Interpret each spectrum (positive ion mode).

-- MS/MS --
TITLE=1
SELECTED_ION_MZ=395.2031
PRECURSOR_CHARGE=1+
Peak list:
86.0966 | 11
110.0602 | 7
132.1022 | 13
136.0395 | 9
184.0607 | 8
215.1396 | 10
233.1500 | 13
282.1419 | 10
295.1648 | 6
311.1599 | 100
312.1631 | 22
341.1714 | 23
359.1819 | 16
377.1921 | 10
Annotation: Ion C16H31N2O9+, likely [M+H]+ of C16H30N2O9; structure open. Class: Carboxylic acids and derivatives. Confidence 0.88. Eluted at 34 s.
Fragment ions: 377.1921 = C16H29N2O8+ (loss of H2O); 359.1819 = C16H27N2O7+ (loss of 2 H2O); 341.1714 = C16H25N2O6+ (loss of 3 H2O); 311.1599 = C15H23N2O5+ (loss of CH8O4); 295.1648 = C15H23N2O4+; 233.1500 = C10H21N2O4+; 215.1396 = C10H19N2O3+; 184.0607 = C8H10NO4+; 136.0395 = C7H6NO2+; 132.1022 = C6H14NO2+; 110.0602 = C6H8NO+; 86.0966 = C5H12N+

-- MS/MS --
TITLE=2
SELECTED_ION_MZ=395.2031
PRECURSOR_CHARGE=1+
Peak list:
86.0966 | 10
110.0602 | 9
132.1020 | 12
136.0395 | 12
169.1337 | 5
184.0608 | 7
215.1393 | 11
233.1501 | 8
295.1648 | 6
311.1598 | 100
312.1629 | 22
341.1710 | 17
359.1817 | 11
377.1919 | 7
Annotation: Ion C16H31N2O9+, likely [M+H]+ of C16H30N2O9; structure open. Class: Carboxylic acids and derivatives. Confidence 0.88. Eluted at 40 s.
Fragment ions: 377.1919 = C16H29N2O8+ (loss of H2O); 359.1817 = C16H27N2O7+ (loss of 2 H2O); 341.1710 = C16H25N2O6+ (loss of 3 H2O); 311.1598 = C15H23N2O5+ (loss of CH8O4); 295.1648 = C15H23N2O4+; 233.1501 = C10H21N2O4+; 215.1393 = C10H19N2O3+; 184.0608 = C8H10NO4+; 169.1337 = C9H17N2O+; 136.0395 = C7H6NO2+; 132.1020 = C6H14NO2+; 110.0602 = C6H8NO+; 86.0966 = C5H12N+

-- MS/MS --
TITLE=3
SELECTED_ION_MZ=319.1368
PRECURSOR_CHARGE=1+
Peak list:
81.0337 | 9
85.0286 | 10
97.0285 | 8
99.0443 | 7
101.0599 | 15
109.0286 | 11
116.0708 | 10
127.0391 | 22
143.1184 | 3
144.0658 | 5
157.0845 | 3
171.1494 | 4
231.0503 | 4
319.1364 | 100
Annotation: Ion C12H24NaO8+, likely [M+Na]+ of C12H24O8; structure open. A better scan would help confirm this. Confidence 0.81. Eluted at 41 s.
Fragment ions: 319.1364 = C12H24NaO8+ (precursor); 157.0845 = C6H14NaO3+; 127.0391 = C6H7O3+; 109.0286 = C6H5O2+; 101.0599 = C5H9O2+; 99.0443 = C5H7O2+; 97.0285 = C5H5O2+; 85.0286 = C4H5O2+; 81.0337 = C5H5O+

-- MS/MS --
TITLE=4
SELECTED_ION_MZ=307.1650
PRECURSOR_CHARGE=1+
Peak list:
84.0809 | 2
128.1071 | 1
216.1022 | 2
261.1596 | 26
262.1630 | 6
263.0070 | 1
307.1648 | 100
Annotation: Ion formula probably C16H23N2O4+. A better scan would help confirm this. Confidence 0.68. Eluted at 42 s.
Fragment ions: 307.1648 = C16H23N2O4+ (precursor); 261.1596 = C15H21N2O2+ (loss of CH2O2); 216.1022 = C13H14NO2+ (loss of C3H9NO2); 128.1071 = C7H14NO+; 84.0809 = C5H10N+

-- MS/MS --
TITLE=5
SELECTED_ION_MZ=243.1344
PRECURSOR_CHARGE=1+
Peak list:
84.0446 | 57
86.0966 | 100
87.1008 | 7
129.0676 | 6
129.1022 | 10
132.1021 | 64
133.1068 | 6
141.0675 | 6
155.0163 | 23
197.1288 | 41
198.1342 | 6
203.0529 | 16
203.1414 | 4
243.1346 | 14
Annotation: Ion C11H19N2O4+, likely [M+H]+ of C11H18N2O4; structure open. Class: Carboxylic acids and derivatives. Confidence 0.88. Eluted at 43 s.
Chance of each structure for C11H18N2O4 [M+H]+: Pyroglutamylleucine, CC(C)CC(NC(=O)C1CCC(=O)N1)C(=O)O (0.13); CC(C)CC1NC(=O)C(CCC(=O)O)NC1=O (0.03); something else (0.84)
Fragment ions: 243.1346 = C11H19N2O4+ (precursor); 197.1288 = C10H17N2O2+ (loss of CH2O2); 132.1021 = C6H14NO2+; 129.1022 = C6H13N2O+; 86.0966 = C5H12N+; 84.0446 = C4H6NO+

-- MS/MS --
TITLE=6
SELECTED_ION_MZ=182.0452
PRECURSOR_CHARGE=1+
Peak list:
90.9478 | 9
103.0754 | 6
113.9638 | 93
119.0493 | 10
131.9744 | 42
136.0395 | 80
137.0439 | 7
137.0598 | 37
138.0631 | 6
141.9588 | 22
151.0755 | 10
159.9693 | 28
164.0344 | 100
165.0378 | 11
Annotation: Likely DIBOA, O=C1C(O)Oc2ccccc2N1O or a close isomer (C8H7NO4, [M+H]+). Much of the strong signal is not assigned to this ion. Eluted at 44 s.

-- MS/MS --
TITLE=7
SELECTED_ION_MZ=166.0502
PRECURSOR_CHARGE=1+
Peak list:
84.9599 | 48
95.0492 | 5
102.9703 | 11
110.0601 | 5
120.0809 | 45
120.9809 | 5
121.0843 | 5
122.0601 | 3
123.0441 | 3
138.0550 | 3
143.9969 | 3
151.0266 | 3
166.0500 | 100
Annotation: Ion formula probably C8H8NO3+. A better scan would help confirm this. Much of the strong signal is not assigned to this ion. Eluted at 45 s.

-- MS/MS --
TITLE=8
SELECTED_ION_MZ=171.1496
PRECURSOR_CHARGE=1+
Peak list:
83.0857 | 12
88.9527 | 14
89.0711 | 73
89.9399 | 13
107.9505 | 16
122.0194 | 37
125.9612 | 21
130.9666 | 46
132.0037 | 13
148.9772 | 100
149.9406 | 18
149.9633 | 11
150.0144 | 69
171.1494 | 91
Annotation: Ion formula probably C9H19N2O+. This spectrum alone may not be enough to confirm it. Much of the strong signal is not assigned to this ion. Eluted at 46 s.

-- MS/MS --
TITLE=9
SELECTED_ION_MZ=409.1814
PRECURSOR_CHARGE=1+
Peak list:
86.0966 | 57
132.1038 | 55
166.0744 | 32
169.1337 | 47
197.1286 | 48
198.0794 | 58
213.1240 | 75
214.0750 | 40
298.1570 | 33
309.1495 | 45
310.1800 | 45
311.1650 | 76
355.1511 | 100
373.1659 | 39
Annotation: Ion formula probably C16H29N2O10+. A better scan would help confirm this. Confidence 0.65. Eluted at 46 s.
Chance of each structure for C16H28N2O10 [M+H]+: N-(1-deoxyfructos-1-yl)-isoleucyl-aspartate, CCC(C)C(NCC1(O)OCC(O)C(O)C1O)C(=O)NC(CC(=O)O)C(=O)O (0.25); something else (0.75)
Fragment ions: 355.1511 = C16H23N2O7+ (loss of 3 H2O); 214.0750 = C12H10N2O2+•; 213.1240 = C10H17N2O3+; 198.0794 = C12H10N2O+•; 197.1286 = C10H17N2O2+; 169.1337 = C9H17N2O+; 166.0744 = C8H10N2O2+•; 86.0966 = C5H12N+

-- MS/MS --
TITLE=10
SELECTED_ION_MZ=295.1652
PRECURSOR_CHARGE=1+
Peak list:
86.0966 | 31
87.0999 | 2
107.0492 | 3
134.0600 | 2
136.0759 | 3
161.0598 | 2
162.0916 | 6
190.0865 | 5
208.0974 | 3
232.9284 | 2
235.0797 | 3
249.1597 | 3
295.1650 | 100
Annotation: [M+H]+ of C15H22N2O4; a weak lead is Ile-Tyr, CCC(C)C(N)C(=O)NC(Cc1ccc(O)cc1)C(=O)O or something close to it. Class: Carboxylic acids and derivatives. Confidence 0.52. Eluted at 47 s.
Chance of each structure for C15H22N2O4 [M+H]+: H-Leu-Tyr-OH, CC(C)CC(N)C(=O)NC(Cc1ccc(O)cc1)C(=O)O (0.15); Ile-Tyr, CCC(C)C(N)C(=O)NC(Cc1ccc(O)cc1)C(=O)O (0.05); something else (0.80)
Fragment ions: 295.1650 = C15H23N2O4+ (precursor); 249.1597 = C14H21N2O2+ (loss of CH2O2); 208.0974 = C11H14NO3+ (loss of C4H9NO); 190.0865 = C11H12NO2+; 162.0916 = C10H12NO+; 161.0598 = C10H9O2+; 136.0759 = C8H10NO+; 134.0600 = C8H8NO+; 107.0492 = C7H7O+; 86.0966 = C5H12N+

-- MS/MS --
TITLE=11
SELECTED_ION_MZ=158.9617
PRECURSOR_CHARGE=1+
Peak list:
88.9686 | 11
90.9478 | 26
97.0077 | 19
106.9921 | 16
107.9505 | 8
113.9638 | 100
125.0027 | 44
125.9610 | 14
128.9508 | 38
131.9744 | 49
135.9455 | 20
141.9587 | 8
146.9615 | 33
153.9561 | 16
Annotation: Likely inorganic or metal-containing ion. Confidence 0.80. Eluted at 48 s.

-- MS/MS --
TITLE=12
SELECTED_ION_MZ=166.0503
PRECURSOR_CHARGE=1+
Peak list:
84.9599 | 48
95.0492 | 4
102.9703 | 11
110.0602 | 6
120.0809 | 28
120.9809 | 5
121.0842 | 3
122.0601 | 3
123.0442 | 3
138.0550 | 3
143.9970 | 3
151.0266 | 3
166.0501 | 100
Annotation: Ion formula C8H8NO3+; adduct and structure open. A better scan would help confirm this. Eluted at 51 s.

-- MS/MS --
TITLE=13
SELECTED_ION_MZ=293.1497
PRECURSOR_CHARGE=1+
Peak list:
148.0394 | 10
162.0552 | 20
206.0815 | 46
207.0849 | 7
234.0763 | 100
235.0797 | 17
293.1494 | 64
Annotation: Losses from the precursor: C3H9N to 234.0763. Candidate ion formulas, none certain: C15H21N2O4+, score 0.81. Top candidate: [M+H]+ of C15H20N2O4. If C15H21N2O4+: fragment formulas: 234.0763 C12H12NO4+, 206.0815 C11H12NO3+, 162.0552 C9H8NO2+, 148.0394 C8H6NO2+. Eluted at 52 s.

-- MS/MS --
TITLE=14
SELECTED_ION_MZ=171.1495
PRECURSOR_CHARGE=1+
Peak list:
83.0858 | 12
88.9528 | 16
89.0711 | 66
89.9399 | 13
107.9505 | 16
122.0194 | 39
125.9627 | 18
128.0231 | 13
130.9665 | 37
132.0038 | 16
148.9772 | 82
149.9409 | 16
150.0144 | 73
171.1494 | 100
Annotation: Ion formula probably C9H19N2O+. A better scan would help confirm this. Much of the strong signal is not assigned to this ion. Eluted at 52 s.

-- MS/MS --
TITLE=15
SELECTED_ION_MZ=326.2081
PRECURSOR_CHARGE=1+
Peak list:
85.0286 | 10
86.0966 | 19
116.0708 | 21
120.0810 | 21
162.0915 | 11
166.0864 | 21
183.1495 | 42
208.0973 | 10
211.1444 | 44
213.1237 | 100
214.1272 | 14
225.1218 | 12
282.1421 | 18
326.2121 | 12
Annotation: [M+H]+ of C16H27N3O4; a weak lead is Ile-Pro-Pro, CCC(C)C(N)C(=O)N1CCCC1C(=O)N1CCCC1C(=O)O or something close to it. Class: Polypeptides. Confidence 0.51. Eluted at 52 s.
Chance of each structure for C16H27N3O4 [M+H]+: Ile-Pro-Pro, CCC(C)C(N)C(=O)N1CCCC1C(=O)N1CCCC1C(=O)O (0.33); Leu-Pro-Pro, CC(C)CC(N)C(=O)N1CCCC1C(=O)N1CCCC1C(=O)O (0.18); something else (0.49)
Fragment ions: 213.1237 = C10H17N2O3+; 211.1444 = C11H19N2O2+; 208.0973 = C11H14NO3+; 183.1495 = C10H19N2O+; 166.0864 = C9H12NO2+; 162.0915 = C10H12NO+; 120.0810 = C8H10N+; 116.0708 = C5H10NO2+; 86.0966 = C5H12N+; 85.0286 = C4H5O2+

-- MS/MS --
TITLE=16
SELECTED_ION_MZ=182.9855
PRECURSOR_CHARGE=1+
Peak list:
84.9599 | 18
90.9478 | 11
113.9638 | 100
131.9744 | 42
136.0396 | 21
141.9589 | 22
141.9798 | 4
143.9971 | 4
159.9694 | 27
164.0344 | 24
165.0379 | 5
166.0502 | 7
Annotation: Likely inorganic or metal-containing ion. Confidence 0.80. Eluted at 53 s.

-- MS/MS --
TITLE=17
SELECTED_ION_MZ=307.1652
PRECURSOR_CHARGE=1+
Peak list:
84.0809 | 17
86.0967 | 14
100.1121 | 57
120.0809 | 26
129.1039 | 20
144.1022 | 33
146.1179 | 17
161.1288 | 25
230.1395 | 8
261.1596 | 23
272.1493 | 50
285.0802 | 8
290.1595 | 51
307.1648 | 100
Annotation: Ion formula probably C16H23N2O4+. A better scan would help confirm this. Confidence 0.78. Eluted at 53 s.
Fragment ions: 307.1648 = C16H23N2O4+ (precursor); 261.1596 = C15H21N2O2+ (loss of CH2O2); 230.1395 = C11H20NO4+ (loss of C5H3N); 161.1288 = C7H17N2O2+; 146.1179 = C7H16NO2+; 144.1022 = C7H14NO2+; 120.0809 = C8H10N+; 100.1121 = C6H14N+; 86.0967 = C5H12N+; 84.0809 = C5H10N+

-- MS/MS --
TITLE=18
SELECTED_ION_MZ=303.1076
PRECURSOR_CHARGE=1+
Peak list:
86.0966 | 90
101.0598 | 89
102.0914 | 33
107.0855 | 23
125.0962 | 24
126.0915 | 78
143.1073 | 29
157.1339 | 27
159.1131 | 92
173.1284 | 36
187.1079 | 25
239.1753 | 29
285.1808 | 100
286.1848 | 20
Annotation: Low-mass fragments fit 143.1073 C8H15O2+, 126.0915 C7H12NO+, 125.0962 C8H13O+, 107.0855 C8H11+, 101.0598 C5H9O2+, 86.0966 C5H12N+. Commonly read as 86.0966 (leucine or isoleucine immonium), though other structures fit. Eluted at 54 s.

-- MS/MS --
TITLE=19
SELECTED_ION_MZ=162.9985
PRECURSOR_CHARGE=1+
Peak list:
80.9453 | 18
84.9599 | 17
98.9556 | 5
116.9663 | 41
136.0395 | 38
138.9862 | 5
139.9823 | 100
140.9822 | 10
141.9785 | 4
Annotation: Likely inorganic or metal-containing ion. Confidence 0.80. Eluted at 54 s.

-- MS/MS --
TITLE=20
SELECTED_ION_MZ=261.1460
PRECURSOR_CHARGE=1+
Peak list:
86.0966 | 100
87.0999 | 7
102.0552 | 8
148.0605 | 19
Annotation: Likely Leu-Glu, CC(C)CC(N)C(=O)NC(CCC(=O)O)C(=O)O or a close isomer (C11H20N2O5, [M+H]+). Confidence 0.87. Eluted at 55 s.
Chance of each structure for C11H20N2O5 [M+H]+: Leu-Glu, CC(C)CC(N)C(=O)NC(CCC(=O)O)C(=O)O (0.87); something else (0.13)
Fragment ions: 148.0605 = C5H10NO4+; 102.0552 = C4H8NO2+; 86.0966 = C5H12N+

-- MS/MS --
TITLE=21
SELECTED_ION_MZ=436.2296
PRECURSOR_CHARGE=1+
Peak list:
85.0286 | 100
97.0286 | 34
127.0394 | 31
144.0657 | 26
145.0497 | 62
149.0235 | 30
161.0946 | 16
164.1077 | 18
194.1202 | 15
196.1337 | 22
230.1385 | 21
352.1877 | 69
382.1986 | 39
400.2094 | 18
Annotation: Ion formula probably C18H34N3O9+. A better scan would help confirm this. Confidence 0.72. Eluted at 55 s.
Fragment ions: 400.2094 = C18H30N3O7+ (loss of 2 H2O); 382.1986 = C18H28N3O6+ (loss of 3 H2O); 352.1877 = C17H26N3O5+ (loss of CH8O4); 230.1385 = C11H20NO4+; 196.1337 = C11H18NO2+; 164.1077 = C10H14NO+; 161.0946 = C9H11N3+•; 149.0235 = C8H5O3+; 145.0497 = C6H9O4+; 144.0657 = C6H10NO3+; 127.0394 = C6H7O3+; 97.0286 = C5H5O2+; 85.0286 = C4H5O2+

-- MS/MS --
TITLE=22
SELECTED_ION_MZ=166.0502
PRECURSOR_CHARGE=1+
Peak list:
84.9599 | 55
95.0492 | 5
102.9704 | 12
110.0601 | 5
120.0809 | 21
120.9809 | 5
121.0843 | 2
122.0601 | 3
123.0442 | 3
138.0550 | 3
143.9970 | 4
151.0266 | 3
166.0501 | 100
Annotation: Ion formula C8H8NO3+; adduct and structure open. A better scan would help confirm this. Eluted at 57 s.

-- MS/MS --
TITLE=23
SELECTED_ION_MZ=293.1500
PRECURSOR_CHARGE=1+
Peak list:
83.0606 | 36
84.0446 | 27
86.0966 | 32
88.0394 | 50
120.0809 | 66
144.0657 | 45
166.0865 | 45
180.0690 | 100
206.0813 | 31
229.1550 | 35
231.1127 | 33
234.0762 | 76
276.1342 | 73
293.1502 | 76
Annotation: Ion formula probably C15H21N2O4+. Confidence 0.56. Eluted at 58 s.
Fragment ions: 293.1502 = C15H21N2O4+ (precursor); 234.0762 = C12H12NO4+ (loss of C3H9N); 231.1127 = C13H15N2O2+ (loss of C2H6O2); 206.0813 = C11H12NO3+ (loss of C4H9NO); 180.0690 = C12H8N2+•; 166.0865 = C9H12NO2+; 144.0657 = C6H10NO3+; 120.0809 = C8H10N+; 88.0394 = C3H6NO2+; 86.0966 = C5H12N+; 84.0446 = C4H6NO+; 83.0606 = C4H7N2+

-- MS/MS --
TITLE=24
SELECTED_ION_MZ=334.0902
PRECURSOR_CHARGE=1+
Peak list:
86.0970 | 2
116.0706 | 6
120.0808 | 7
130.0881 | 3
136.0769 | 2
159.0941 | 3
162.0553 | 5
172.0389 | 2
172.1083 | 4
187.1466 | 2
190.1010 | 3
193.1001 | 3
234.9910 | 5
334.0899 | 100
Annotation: Low-mass fragments fit 120.0808 C8H10N+, 116.0706 C5H10NO2+, 86.0970 C5H12N+. Commonly read as 120.0808 (phenylalanine immonium), 86.0970 (leucine or isoleucine immonium), though other structures fit. Eluted at 59 s.

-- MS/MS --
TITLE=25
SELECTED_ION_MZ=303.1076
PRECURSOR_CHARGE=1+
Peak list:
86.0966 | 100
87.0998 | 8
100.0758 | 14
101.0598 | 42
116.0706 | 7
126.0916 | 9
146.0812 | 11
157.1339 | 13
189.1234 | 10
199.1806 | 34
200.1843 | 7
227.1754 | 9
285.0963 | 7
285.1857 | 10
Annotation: Low-mass fragments fit 146.0812 C6H12NO3+, 126.0916 C7H12NO+, 116.0706 C5H10NO2+, 86.0966 C5H12N+. Commonly read as 86.0966 (leucine or isoleucine immonium), though other structures fit. Eluted at 59 s.

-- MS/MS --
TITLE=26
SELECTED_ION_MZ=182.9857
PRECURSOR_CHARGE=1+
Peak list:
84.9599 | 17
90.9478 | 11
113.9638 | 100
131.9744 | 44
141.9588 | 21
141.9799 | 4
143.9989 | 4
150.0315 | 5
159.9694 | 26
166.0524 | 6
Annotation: Likely inorganic or metal-containing ion. Confidence 0.80. Eluted at 60 s.

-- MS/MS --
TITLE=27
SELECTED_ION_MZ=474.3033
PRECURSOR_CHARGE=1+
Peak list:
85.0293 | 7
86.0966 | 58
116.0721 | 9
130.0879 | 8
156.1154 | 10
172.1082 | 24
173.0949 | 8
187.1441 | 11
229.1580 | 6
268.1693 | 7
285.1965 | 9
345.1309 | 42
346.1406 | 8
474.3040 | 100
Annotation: Low-mass fragments fit 86.0966 C5H12N+, 85.0293 C4H5O2+. Commonly read as 86.0966 (leucine or isoleucine immonium), though other structures fit. Eluted at 60 s.

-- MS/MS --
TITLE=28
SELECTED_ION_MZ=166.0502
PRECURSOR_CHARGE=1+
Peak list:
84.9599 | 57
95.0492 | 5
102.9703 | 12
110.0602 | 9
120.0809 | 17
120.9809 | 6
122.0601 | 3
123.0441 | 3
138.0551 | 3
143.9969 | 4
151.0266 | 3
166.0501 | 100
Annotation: Ion formula C8H8NO3+; adduct and structure open. A better scan would help confirm this. Eluted at 63 s.

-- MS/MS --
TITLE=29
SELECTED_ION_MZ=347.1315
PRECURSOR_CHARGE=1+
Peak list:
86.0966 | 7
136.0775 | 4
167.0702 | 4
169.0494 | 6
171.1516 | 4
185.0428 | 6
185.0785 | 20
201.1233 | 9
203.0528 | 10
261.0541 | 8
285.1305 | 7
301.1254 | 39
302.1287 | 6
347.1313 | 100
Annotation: Losses from the precursor: CH2O2 to 301.1254, C6H10O5 to 185.0785. Low-mass fragments fit 86.0966 C5H12N+. Commonly read as 86.0966 (leucine or isoleucine immonium), though other structures fit. Eluted at 63 s.

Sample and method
Source: Zea mays
Mass spectrometer: Q-Exactive
Preparation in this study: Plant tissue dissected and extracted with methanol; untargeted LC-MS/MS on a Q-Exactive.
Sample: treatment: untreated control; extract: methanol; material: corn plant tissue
Project: Corn-Bacillus Interaction V
Tags: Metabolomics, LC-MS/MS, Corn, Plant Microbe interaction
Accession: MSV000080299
